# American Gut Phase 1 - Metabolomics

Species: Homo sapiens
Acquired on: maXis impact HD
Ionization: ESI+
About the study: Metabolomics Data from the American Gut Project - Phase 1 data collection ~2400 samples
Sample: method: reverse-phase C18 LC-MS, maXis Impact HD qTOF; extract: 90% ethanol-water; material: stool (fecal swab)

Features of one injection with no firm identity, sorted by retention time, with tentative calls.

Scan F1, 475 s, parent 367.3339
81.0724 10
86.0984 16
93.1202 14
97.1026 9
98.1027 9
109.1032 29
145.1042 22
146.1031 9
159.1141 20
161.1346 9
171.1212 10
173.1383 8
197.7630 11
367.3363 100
No formula scored well. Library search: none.

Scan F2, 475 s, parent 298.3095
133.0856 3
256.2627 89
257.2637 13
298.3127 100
The ion is C19H40NO+. A better scan would help confirm this.

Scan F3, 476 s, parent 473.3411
89.0608 32
111.1242 4
133.0870 20
171.1373 10
177.1125 7
199.1224 4
221.1381 5
265.1662 4
311.2945 100 C20H39O2+
312.2966 24
324.3253 4
470.3167 11
471.3281 9
471.3734 6
Tentatively Phylloquinone, CC(=CCC1=C(C)C(=O)c2ccccc2C1=O)CCCC(C)CCCC(C)CCCC(C)C or a related isomer (C31H46O2, [M+Na]+). A better scan would help confirm this.
Chance of each structure for C31H46O2 [M+Na]+: Phylloquinone, CC(=CCC1=C(C)C(=O)c2ccccc2C1=O)CCCC(C)CCCC(C)CCCC(C)C 0.51; not listed 0.49

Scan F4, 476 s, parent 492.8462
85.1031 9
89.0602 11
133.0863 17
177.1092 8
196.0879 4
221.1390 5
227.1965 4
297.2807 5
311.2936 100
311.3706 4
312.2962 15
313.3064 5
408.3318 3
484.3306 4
Fragments with one fitting formula: 133.0863 C6H13O3+, 89.0602 C4H9O2+. Possible markers: 133.0863 (polyethylene glycol unit). No formula scored well. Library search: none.

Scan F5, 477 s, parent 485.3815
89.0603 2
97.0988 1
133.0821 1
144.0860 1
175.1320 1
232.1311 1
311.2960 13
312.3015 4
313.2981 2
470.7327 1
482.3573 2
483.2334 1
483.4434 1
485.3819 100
Fragments with one fitting formula: 89.0603 C4H9O2+. No formula scored well. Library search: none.

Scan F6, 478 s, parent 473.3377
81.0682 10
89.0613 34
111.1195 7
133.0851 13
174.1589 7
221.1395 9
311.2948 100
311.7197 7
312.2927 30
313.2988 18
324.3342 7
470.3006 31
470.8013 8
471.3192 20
Tentative composition C28H45N2O4+.

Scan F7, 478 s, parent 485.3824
89.0587 1
109.1027 2
131.0690 2
155.0954 1
155.1793 1 C11H23+
173.1612 2
200.1545 2
311.2543 2
311.2939 19 C20H39O2+
312.3054 4
388.2852 2
428.4044 2
465.2504 2
485.3833 100 C28H53O6+ (precursor)
Tentative composition C28H53O6+. A better scan would help confirm this.
Chance of each structure for C28H52O6 [M+H]+: C=C(C)C(=O)OCCOCCOCCOC(=O)CCCCCCCCCCCCCCCCC 0.15; not listed 0.85

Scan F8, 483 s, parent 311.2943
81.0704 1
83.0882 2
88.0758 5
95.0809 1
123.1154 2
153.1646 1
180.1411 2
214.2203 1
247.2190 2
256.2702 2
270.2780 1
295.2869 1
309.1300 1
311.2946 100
Tentative composition C20H39O2+.

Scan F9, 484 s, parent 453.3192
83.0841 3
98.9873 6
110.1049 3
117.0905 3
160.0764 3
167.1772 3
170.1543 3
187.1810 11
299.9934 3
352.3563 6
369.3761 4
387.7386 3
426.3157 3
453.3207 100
Tentative composition C26H45O6+. A better scan would help confirm this.

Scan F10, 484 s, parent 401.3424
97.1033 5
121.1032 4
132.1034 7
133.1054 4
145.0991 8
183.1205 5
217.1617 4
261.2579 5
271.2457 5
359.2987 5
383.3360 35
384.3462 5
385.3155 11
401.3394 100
No formula scored well. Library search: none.

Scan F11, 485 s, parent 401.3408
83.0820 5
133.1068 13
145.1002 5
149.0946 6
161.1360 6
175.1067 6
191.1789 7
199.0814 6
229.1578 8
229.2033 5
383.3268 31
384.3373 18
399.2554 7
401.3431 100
Tentative composition C27H45O2+.

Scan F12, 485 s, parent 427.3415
83.0853 98 C6H11+
84.0910 15
95.0858 22 C7H11+
145.0865 28 C7H13O3+
163.1460 16
165.0912 88 C10H13O2+
167.1421 15
171.1375 24 C10H19O2+
171.1776 15
213.1886 13
265.2518 40
283.2624 100
284.2716 21
311.2949 27 C20H39O2+
Tentative composition C25H47O5+.

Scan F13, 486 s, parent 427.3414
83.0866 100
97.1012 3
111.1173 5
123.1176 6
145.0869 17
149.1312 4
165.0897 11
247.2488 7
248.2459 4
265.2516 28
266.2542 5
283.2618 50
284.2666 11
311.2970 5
Fragments with one fitting formula: 145.0869 C7H13O3+, 123.1176 C9H15+, 111.1173 C8H15+. No formula scored well. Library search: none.

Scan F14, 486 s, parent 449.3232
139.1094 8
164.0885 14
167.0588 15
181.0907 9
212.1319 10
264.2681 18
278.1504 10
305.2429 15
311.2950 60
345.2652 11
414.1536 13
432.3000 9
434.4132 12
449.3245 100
Formula candidates: C22H45N2O7+ (51% of fragment height). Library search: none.

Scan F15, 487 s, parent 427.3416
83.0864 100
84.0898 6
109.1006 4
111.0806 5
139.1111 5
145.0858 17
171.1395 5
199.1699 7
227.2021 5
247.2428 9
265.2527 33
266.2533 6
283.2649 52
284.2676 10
Formula candidates: C25H47O5+ (63% of fragment height). Top candidate: [M+H]+ of C25H46O5. Assuming C25H47O5+: main product ions: 283.2649 C18H35O2+, 265.2527 C18H33O+, 247.2428 C18H31+, 227.2021 C14H27O2+, 199.1699 C12H23O2+, 145.0858 C7H13O3+, 139.1111 C9H15O+, 111.0806 C7H11O+, 109.1006 C8H13+, 83.0864 C6H11+. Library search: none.

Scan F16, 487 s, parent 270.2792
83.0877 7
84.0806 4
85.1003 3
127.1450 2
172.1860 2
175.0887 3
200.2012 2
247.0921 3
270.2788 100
Tentative composition C17H36NO+.

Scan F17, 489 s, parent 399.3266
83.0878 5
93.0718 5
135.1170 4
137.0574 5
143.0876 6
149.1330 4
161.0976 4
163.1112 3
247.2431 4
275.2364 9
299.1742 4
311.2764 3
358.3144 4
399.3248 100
Tentative composition C27H43O2+.

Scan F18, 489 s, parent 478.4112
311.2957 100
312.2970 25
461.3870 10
The ion is C26H56NO6+. Much of the strong signal is not assigned to this ion.

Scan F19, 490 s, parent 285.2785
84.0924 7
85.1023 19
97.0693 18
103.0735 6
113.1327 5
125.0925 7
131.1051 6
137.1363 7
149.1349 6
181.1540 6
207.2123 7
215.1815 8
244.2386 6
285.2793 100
Ion C18H37O2+, likely [M+H]+ of C18H36O2; structure open.

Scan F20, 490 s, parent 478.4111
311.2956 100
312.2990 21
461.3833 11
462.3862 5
The ion is C26H56NO6+. Much of the strong signal is not assigned to this ion.

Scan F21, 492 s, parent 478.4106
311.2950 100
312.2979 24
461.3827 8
The ion is C26H56NO6+. Much of the strong signal is not assigned to this ion.

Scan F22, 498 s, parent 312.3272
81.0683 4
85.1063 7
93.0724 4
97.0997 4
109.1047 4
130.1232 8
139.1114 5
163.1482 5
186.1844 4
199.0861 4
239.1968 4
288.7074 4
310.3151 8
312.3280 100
Tentative composition C20H42NO+. A better scan would help confirm this.

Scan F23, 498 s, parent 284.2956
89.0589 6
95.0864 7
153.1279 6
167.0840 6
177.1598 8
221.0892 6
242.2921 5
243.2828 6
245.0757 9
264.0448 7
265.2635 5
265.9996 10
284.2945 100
Tentative composition C18H38NO+. A better scan would help confirm this.

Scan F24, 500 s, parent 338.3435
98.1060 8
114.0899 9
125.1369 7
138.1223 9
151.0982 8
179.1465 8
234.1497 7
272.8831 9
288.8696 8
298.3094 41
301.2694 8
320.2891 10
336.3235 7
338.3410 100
The ion is C22H44NO+. A better scan would help confirm this.

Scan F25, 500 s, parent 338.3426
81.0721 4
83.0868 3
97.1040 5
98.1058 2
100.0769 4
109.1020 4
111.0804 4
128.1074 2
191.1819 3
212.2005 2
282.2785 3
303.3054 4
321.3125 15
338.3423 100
The ion is C22H44NO+.

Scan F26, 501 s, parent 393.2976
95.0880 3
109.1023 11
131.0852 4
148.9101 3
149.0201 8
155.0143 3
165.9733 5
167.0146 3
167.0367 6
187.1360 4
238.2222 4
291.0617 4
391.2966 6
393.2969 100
Tentative composition C22H42NaO4+. A better scan would help confirm this.

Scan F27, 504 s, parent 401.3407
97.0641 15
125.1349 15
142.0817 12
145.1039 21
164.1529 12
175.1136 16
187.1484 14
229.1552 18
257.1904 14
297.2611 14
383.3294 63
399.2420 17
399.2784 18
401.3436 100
Tentative composition C27H45O2+.

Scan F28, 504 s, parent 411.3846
85.1080 8
91.0362 6
109.1005 100 C8H13+
127.1117 13 C8H15O+
129.0921 26 C7H13O2+
153.1213 6
163.1484 6 C12H19+
185.1354 6
241.1918 6
265.2385 6
265.2577 6
393.3769 9
409.2114 6
411.3878 10 C26H51O3+ (precursor)
The ion is C26H51O3+. A better scan would help confirm this.

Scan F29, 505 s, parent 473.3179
215.1078 5
249.0674 43 C13H14O3P+
250.0380 4
250.0721 16
305.1315 45 C17H22O3P+
306.1328 12
348.6876 5
361.1953 100 C21H30O3P+
362.1889 24
363.2015 4
417.2583 48 C25H38O3P+ loss of C4H8
418.2597 16
471.3300 29
473.3180 77 C29H46O3P+ (precursor)
Ion C29H46O3P+, likely [M+H]+ of C29H45O3P; structure open. Likely class: Benzene and substituted derivatives.
Chance of each structure for C29H45O3P [M+H]+: CC(C)(C)c1ccc(OP(C)(=O)Oc2ccc(C(C)(C)C)cc2C(C)(C)C)c(C(C)(C)C)c1 0.25; bis(2,4-ditert-butylphenyl) methyl phosphite, COP(Oc1ccc(C(C)(C)C)cc1C(C)(C)C)Oc1ccc(C(C)(C)C)cc1C(C)(C)C 0.14; Cc1cc(C(C)(C)C)c(OP(O)Oc2ccc(C(C)(C)C)cc2C(C)(C)C)c(C(C)(C)C)c1 0.11; not listed 0.50
